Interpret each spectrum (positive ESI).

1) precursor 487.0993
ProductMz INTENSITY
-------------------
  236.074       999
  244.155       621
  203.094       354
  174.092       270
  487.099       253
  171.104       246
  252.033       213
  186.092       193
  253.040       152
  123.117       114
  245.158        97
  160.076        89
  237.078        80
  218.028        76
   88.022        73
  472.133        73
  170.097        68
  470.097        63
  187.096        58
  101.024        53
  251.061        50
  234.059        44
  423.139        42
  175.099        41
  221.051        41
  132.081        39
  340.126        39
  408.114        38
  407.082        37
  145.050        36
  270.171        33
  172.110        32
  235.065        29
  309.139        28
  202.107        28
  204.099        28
Fragments with one fitting formula: 123.117 C9H15+, 101.024 C4H5O3+. It comes off at 17.4 min.

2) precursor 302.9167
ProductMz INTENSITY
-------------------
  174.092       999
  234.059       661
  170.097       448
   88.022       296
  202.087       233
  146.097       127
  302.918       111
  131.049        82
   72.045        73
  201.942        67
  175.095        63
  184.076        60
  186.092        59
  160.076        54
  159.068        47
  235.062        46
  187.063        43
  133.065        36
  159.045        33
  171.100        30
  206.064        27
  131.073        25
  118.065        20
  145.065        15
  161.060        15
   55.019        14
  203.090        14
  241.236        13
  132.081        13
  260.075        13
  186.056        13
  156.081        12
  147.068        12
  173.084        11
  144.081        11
Fragments with one fitting formula: 72.045 C3H6NO+. It comes off at 17.4 min.

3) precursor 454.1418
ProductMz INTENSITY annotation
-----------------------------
  174.092       999
  146.060       757 C9H8NO+
  186.092       641 C12H12NO+
  170.097       492
  175.086       428
  171.104       322
  157.076       291 C10H9N2+
   88.022       282 C3H6NS+
  203.081       280
  202.088       240 C12H12NO2+
  234.059       209 C12H12NO2S+
  236.074       209 C12H14NO2S+
  158.060       202 C10H8NO+
  130.065       195  C9H8N+
  146.097       149 C10H12N+
  297.037       147
  405.091       139 C22H17N2O4S+
  187.095       120
  390.115       105 C18H20N3O5S+
  341.129        96 C22H17N2O2+
  235.066        91 C9H15O5S+
  454.137        88
   72.045        86 C3H6NO+
  389.115        82 C22H17N2O5+
  131.049        81  C9H7O+
  160.076        80 C10H10NO+
  252.069        80
  261.070        73 C13H13N2O2S+
  184.076        68
  132.045        67 C8H6NO+
  131.074        66
  159.068        62
  218.064        59 C12H12NOS+
  172.076        59 C11H10NO+
  206.064        59 C11H12NOS+
  220.084        57
C23H24N3O5S+; most likely C23H23N3O5S as [M+H]+. No structure assigned. Estimated probability 0.86. It comes off at 17.4 min.
Candidates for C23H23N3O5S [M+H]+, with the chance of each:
CN(C)c1cccc2c(S(=O)(=O)NC(Cc3c[nH]c4ccc(O)cc34)C(=O)O)cccc12 (in silico), p=11%
none of these, p=89%

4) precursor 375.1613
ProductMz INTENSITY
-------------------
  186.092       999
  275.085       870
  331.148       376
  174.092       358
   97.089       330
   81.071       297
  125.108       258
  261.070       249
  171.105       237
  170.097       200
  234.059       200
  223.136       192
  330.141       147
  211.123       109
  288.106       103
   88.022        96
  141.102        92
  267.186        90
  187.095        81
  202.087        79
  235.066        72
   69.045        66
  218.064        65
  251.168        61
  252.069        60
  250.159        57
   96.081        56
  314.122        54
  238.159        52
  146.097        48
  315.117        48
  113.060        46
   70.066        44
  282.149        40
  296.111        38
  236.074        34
Mass differences fit CH3NO to 330.141. Fragments with one fitting formula: 125.108 C7H13N2+, 96.081 C6H10N+, 81.071 C6H9+, 69.045 C3H5N2+. It comes off at 17.4 min.

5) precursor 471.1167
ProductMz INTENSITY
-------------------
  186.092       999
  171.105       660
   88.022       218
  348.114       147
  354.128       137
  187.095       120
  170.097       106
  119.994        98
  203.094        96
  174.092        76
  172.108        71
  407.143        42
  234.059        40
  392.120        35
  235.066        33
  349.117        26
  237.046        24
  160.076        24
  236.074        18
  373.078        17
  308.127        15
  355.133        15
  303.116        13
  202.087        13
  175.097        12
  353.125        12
Candidate ion formulas, none certain: C22H23N4O4S2+ (87% of fragment height). It comes off at 17.4 min.

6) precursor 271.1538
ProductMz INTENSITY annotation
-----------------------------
  169.086       999 C9H13O3+
  113.060       937 C6H9O2+
   72.045       880
  149.133       873 C11H17+
  153.091       784 C9H13O2+
  109.102       761  C8H13+
  123.081       649 C8H11O+
  197.081       592 C10H13O4+
   97.065       543  C6H9O+
  101.060       534 C5H9O2+
   88.022       531
  189.164       531
  111.081       526 C7H11O+
   57.071       517   C4H9+
  235.170       503
   95.086       485  C7H11+
  137.096       465 C9H13O+
  121.102       429  C9H13+
  240.233       417
  125.096       415 C8H13O+
   69.071       413   C5H9+
   83.086       382  C6H11+
  107.086       346  C8H11+
  123.117       336  C9H15+
  195.138       325 C12H19O2+
  195.102       318 C11H15O3+
  119.086       317  C9H11+
  139.076       306 C8H11O2+
  217.159       298
   99.045       285 C5H7O2+
   99.081       269 C6H11O+
  115.076       259 C6H11O2+
  225.152       244
  171.104       239
  153.128       232 C10H17O+
  177.128       218 C12H17O+
C14H23O5+; most likely C14H22O5 as [M+H]+. No structure assigned. Estimated probability 0.76. It comes off at 17.4 min.

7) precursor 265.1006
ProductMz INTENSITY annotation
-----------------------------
  265.101       999 precursor
  250.077       802 C12H14N2O2S+•
  171.105       252
  157.089       184 C11H11N+•
  172.076       122 C11H10NO+
  186.092       105 C12H12NO+
  251.080        74
  170.097        73
  172.108        41
  187.094        27
  142.983        20
   88.021        17
  174.091        17
  144.979        16
  158.092        10
  173.080         9
[M+H]+ of C13H16N2O2S; best candidate, uncertain: 5-(dimethylamino)-N-methylnaphthalene-1-sulfonamide, CNS(=O)(=O)c1cccc2c(N(C)C)cccc12. Class: Naphthalenes. Estimated probability 0.65. It comes off at 17.4 min.
Candidates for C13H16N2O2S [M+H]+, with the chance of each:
5-(dimethylamino)-N-methylnaphthalene-1-sulfonamide, CNS(=O)(=O)c1cccc2c(N(C)C)cccc12, p=65%
none of these, p=35%

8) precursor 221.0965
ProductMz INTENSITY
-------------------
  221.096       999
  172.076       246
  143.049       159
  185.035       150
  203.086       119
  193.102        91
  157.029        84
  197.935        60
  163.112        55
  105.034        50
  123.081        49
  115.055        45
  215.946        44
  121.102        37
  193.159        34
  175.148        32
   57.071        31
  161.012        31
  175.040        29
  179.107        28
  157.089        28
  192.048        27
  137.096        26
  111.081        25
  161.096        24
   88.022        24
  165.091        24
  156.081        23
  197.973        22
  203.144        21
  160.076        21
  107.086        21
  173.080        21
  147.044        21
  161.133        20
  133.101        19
Tentative composition C16H13O+. It comes off at 17.4 min.

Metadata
Source given for the study: environmental samples
Sample: method: amino acid targeted analysis; material: fracking fluid
Study: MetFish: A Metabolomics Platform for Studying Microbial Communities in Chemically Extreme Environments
